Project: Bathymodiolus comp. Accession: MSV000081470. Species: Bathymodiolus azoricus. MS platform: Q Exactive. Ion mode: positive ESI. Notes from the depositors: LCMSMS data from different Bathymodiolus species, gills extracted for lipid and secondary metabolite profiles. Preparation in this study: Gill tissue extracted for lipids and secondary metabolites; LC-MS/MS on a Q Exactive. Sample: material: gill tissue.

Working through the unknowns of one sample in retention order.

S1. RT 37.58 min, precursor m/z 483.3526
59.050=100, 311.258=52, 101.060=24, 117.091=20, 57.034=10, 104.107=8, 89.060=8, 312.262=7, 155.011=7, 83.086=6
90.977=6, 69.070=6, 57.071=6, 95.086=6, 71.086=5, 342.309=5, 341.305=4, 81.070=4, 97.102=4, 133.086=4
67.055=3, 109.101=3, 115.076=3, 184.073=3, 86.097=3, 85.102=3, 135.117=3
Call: Likely PPG (8), CC(O)COC(C)COC(C)COC(C)COC(C)COC(C)COC(C)COC(C)CO or a close isomer (C24H50O9, [M+H]+). Likely class: Organooxygen compounds.
Chance of each structure for C24H50O9 [M+H]+: PPG (8), CC(O)COC(C)COC(C)COC(C)COC(C)COC(C)COC(C)COC(C)CO: 0.23 | CC(O)COC(C)COC(C)COC(C)COCC(C)OCC(C)OCC(C)OCC(C)O: 0.13 | something else: 0.64
Peak assignments: m/z 57.034 C3H5O+ | m/z 57.071 C4H9+ | m/z 59.050 C3H7O+ | m/z 69.070 C5H9+ | m/z 71.086 C5H11+ | m/z 83.086 C6H11+ | m/z 89.060 C4H9O2+ | m/z 95.086 C7H11+ | m/z 101.060 C5H9O2+ | m/z 117.091 C6H13O2+ | m/z 341.305 C21H41O3+ (C3H10O6 lost)

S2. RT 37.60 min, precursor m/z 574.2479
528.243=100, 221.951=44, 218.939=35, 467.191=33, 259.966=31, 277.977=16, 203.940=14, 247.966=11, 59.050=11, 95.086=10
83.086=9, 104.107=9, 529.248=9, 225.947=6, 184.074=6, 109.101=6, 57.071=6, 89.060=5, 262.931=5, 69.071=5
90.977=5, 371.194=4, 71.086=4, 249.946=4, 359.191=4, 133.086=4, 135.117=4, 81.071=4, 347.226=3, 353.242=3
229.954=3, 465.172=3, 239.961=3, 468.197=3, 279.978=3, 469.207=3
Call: Precursor loses CH2O2 to 528.243. By mass alone: 109.101 C8H13+, 104.107 C5H14NO+, 95.086 C7H11+, 89.060 C4H9O2+, 83.086 C6H11+, 59.050 C3H7O+, 57.071 C4H9+.

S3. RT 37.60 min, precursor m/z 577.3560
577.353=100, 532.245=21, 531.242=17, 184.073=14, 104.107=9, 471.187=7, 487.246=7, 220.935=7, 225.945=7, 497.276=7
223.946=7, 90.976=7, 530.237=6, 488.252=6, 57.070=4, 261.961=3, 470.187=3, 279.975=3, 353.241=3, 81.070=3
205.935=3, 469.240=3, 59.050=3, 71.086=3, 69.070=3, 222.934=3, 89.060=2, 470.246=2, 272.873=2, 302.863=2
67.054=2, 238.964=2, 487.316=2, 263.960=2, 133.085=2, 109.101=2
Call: By mass alone: 109.101 C8H13+, 104.107 C5H14NO+, 89.060 C4H9O2+, 81.070 C6H9+, 71.086 C5H11+, 69.070 C5H9+, 67.054 C5H7+, 59.050 C3H7O+, 57.070 C4H9+. Commonly read as 104.107 (choline), though other structures fit.

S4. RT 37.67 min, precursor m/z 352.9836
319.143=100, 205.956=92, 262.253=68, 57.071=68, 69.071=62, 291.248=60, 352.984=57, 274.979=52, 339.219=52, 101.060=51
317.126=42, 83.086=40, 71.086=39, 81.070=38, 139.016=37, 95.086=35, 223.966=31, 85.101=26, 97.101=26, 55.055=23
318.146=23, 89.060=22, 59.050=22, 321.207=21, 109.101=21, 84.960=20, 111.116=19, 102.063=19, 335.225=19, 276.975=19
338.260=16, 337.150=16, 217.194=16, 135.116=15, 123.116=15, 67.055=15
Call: By mass alone: 123.116 C9H15+, 109.101 C8H13+, 101.060 C5H9O2+, 97.101 C7H13+, 95.086 C7H11+, 89.060 C4H9O2+, 85.101 C6H13+, 83.086 C6H11+, 81.070 C6H9+, 71.086 C5H11+, 69.071 C5H9+, 67.055 C5H7+, 59.050 C3H7O+, 57.071 C4H9+, 55.055 C4H7+. Commonly read as 89.060 (polyethylene glycol unit), though other structures fit.

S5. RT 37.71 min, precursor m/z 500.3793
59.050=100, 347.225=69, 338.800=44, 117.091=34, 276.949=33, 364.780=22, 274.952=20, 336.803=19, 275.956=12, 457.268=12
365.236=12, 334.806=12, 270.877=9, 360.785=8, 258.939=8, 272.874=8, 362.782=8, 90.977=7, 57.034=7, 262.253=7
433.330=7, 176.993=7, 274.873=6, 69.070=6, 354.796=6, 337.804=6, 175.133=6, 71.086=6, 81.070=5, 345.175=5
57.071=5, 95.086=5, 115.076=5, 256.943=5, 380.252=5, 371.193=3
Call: Likely PPG (8), CC(O)COC(C)COC(C)COC(C)COC(C)COC(C)COC(C)COC(C)CO (C24H50O9, [M+NH4]+).

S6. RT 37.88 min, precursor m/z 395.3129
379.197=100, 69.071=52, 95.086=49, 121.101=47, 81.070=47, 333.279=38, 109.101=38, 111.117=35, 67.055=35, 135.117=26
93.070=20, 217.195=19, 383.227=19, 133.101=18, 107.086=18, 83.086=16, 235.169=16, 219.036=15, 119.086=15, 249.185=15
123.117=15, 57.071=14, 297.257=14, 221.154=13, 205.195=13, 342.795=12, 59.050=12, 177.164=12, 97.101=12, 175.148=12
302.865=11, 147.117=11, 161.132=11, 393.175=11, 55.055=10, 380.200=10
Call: By mass alone: 161.132 C12H17+, 147.117 C11H15+, 135.117 C10H15+, 133.101 C10H13+, 123.117 C9H15+, 121.101 C9H13+, 119.086 C9H11+, 111.117 C8H15+, 109.101 C8H13+, 107.086 C8H11+, 97.101 C7H13+, 95.086 C7H11+, 93.070 C7H9+, 83.086 C6H11+, 81.070 C6H9+, 69.071 C5H9+, 67.055 C5H7+, 59.050 C3H7O+, 57.071 C4H9+, 55.055 C4H7+.

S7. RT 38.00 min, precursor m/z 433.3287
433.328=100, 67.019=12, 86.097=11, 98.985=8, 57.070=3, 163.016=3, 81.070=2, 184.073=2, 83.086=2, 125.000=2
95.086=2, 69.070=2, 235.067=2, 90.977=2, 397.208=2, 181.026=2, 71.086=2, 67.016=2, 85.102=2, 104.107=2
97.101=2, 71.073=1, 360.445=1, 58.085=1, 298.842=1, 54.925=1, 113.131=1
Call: By mass alone: 104.107 C5H14NO+, 97.101 C7H13+, 95.086 C7H11+, 86.097 C5H12N+, 85.102 C6H13+, 83.086 C6H11+, 81.070 C6H9+, 71.086 C5H11+, 69.070 C5H9+, 57.070 C4H9+.

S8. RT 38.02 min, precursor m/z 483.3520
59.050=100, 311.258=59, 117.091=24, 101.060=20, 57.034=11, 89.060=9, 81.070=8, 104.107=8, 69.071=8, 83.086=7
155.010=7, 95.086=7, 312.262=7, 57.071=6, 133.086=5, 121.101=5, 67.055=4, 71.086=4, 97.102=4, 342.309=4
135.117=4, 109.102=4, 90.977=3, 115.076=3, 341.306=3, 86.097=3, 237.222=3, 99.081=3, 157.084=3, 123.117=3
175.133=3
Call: Likely PPG (8), CC(O)COC(C)COC(C)COC(C)COC(C)COC(C)COC(C)COC(C)CO or a close isomer (C24H50O9, [M+H]+). Likely class: Organooxygen compounds.
Chance of each structure for C24H50O9 [M+H]+: PPG (8), CC(O)COC(C)COC(C)COC(C)COC(C)COC(C)COC(C)COC(C)CO: 0.23 | CC(O)COC(C)COC(C)COC(C)COCC(C)OCC(C)OCC(C)OCC(C)O: 0.13 | something else: 0.64
Peak assignments: m/z 57.034 C3H5O+ | m/z 57.071 C4H9+ | m/z 59.050 C3H7O+ | m/z 67.055 C5H7+ | m/z 69.071 C5H9+ | m/z 71.086 C5H11+ | m/z 81.070 C6H9+ | m/z 83.086 C6H11+ | m/z 89.060 C4H9O2+ | m/z 95.086 C7H11+ | m/z 97.102 C7H13+ | m/z 101.060 C5H9O2+ | m/z 117.091 C6H13O2+ | m/z 121.101 C9H13+ | m/z 133.086 C6H13O3+

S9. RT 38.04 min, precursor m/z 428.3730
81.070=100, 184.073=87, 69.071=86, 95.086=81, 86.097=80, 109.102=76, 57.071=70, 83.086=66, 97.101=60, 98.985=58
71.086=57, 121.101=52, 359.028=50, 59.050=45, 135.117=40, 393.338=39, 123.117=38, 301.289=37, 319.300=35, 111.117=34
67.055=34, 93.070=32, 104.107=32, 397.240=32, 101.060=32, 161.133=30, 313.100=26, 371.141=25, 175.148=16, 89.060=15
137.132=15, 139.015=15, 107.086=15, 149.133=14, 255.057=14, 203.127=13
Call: Precursor loses H2O + NH3 to 393.338. By mass alone: 161.133 C12H17+, 149.133 C11H17+, 137.132 C10H17+, 135.117 C10H15+, 123.117 C9H15+, 121.101 C9H13+, 111.117 C8H15+, 109.102 C8H13+, 107.086 C8H11+, 104.107 C5H14NO+, 101.060 C5H9O2+, 97.101 C7H13+, 95.086 C7H11+, 93.070 C7H9+, 89.060 C4H9O2+, 86.097 C5H12N+, 83.086 C6H11+, 81.070 C6H9+, 71.086 C5H11+, 69.071 C5H9+, 67.055 C5H7+, 59.050 C3H7O+, 57.071 C4H9+. Commonly read as 104.107 (choline), 89.060 (polyethylene glycol unit), though other structures fit.

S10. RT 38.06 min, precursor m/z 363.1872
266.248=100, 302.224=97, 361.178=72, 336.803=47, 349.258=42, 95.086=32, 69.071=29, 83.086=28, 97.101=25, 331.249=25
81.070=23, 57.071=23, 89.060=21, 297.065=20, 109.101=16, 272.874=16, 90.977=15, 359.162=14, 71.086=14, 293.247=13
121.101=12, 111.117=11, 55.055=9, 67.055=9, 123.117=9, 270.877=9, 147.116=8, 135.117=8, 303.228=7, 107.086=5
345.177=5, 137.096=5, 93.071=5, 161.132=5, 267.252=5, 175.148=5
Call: By mass alone: 135.117 C10H15+, 123.117 C9H15+, 121.101 C9H13+, 111.117 C8H15+, 109.101 C8H13+, 97.101 C7H13+, 95.086 C7H11+, 89.060 C4H9O2+, 83.086 C6H11+, 81.070 C6H9+, 71.086 C5H11+, 69.071 C5H9+, 67.055 C5H7+, 57.071 C4H9+, 55.055 C4H7+. Commonly read as 89.060 (polyethylene glycol unit), though other structures fit.

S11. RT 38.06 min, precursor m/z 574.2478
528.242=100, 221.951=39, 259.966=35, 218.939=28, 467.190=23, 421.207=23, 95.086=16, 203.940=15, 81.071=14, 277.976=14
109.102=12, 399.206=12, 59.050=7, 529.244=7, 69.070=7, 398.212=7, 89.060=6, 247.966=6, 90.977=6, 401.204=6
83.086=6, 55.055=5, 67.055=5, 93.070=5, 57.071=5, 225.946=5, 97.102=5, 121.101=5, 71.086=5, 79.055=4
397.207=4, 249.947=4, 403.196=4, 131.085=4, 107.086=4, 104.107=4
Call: By mass alone: 109.102 C8H13+, 95.086 C7H11+, 93.070 C7H9+, 89.060 C4H9O2+, 83.086 C6H11+, 81.071 C6H9+, 69.070 C5H9+, 67.055 C5H7+, 59.050 C3H7O+. Formula candidates: C25H45NNaO8S2+, score 0.15.

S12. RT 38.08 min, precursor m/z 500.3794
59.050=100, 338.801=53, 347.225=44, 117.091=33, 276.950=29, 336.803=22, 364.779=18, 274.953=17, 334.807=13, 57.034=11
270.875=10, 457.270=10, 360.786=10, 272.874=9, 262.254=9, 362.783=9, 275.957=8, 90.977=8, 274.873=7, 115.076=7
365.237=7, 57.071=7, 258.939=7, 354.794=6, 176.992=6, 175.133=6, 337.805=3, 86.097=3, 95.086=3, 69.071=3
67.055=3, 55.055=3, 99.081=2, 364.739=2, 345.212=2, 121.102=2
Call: Likely PPG (8), CC(O)COC(C)COC(C)COC(C)COC(C)COC(C)COC(C)COC(C)CO (C24H50O9, [M+NH4]+).

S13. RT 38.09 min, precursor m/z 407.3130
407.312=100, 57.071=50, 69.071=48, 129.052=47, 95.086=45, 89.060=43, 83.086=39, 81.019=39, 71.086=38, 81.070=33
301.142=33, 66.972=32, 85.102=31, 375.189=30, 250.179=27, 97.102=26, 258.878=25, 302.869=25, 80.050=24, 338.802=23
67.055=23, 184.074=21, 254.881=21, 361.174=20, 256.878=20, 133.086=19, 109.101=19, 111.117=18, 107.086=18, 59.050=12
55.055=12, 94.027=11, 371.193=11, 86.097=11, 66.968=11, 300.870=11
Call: By mass alone: 111.117 C8H15+, 109.101 C8H13+, 107.086 C8H11+, 97.102 C7H13+, 95.086 C7H11+, 89.060 C4H9O2+, 86.097 C5H12N+, 85.102 C6H13+, 83.086 C6H11+, 81.070 C6H9+, 80.050 C5H6N+, 71.086 C5H11+, 69.071 C5H9+, 67.055 C5H7+, 59.050 C3H7O+, 57.071 C4H9+, 55.055 C4H7+. Commonly read as 89.060 (polyethylene glycol unit), though other structures fit.

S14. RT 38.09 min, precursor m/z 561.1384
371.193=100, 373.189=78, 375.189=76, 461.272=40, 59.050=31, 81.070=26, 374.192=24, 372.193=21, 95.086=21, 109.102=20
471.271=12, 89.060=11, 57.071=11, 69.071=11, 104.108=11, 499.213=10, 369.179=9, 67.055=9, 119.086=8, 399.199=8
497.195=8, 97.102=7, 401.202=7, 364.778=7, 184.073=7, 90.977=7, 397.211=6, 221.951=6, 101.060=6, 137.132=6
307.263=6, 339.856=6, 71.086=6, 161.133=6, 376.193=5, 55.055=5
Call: By mass alone: 161.133 C12H17+, 137.132 C10H17+, 119.086 C9H11+, 109.102 C8H13+, 104.108 C5H14NO+, 101.060 C5H9O2+, 97.102 C7H13+, 95.086 C7H11+, 89.060 C4H9O2+, 81.070 C6H9+, 71.086 C5H11+, 69.071 C5H9+, 67.055 C5H7+, 59.050 C3H7O+, 55.055 C4H7+.

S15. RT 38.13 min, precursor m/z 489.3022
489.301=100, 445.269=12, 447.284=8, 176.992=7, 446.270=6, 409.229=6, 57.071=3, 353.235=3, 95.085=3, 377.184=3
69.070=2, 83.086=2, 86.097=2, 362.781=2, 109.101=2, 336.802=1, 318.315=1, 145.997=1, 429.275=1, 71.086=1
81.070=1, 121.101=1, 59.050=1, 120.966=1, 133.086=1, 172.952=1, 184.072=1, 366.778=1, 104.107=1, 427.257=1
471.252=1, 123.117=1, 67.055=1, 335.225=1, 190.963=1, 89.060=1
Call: By mass alone: 123.117 C9H15+, 121.101 C9H13+, 109.101 C8H13+, 104.107 C5H14NO+, 95.085 C7H11+, 89.060 C4H9O2+, 86.097 C5H12N+, 83.086 C6H11+, 81.070 C6H9+, 71.086 C5H11+, 69.070 C5H9+, 67.055 C5H7+, 59.050 C3H7O+, 57.071 C4H9+.

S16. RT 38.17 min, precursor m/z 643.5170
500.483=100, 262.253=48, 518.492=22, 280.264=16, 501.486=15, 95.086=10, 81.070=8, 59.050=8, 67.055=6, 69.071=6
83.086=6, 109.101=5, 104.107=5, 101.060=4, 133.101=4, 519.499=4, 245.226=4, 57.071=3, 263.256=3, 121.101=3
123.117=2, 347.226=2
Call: [M+H]+ of C36H71N2O5P; a weak lead is CCCCCCCCCC=CCCC=CC(O)C(COP(=O)(O)CCN)NC(=O)CCCCCCCCCCCCCCC or something close to it. Likely class: Sphingolipids.
Chance of each structure for C36H71N2O5P [M+H]+: CCCCCCCCCC=CCCC=CC(O)C(COP(=O)(O)CCN)NC(=O)CCCCCCCCCCCCCCC: 0.38 | something else: 0.62
Peak assignments: m/z 59.050 C3H7O+ | m/z 67.055 C5H7+ | m/z 69.071 C5H9+ | m/z 81.070 C6H9+ | m/z 83.086 C6H11+ | m/z 95.086 C7H11+ | m/z 101.060 C5H9O2+ | m/z 104.107 C5H14NO+ | m/z 109.101 C8H13+ | m/z 262.253 C18H32N+ | m/z 280.264 C18H34NO+ | m/z 500.483 C34H62NO+ (C2H10NO4P lost)
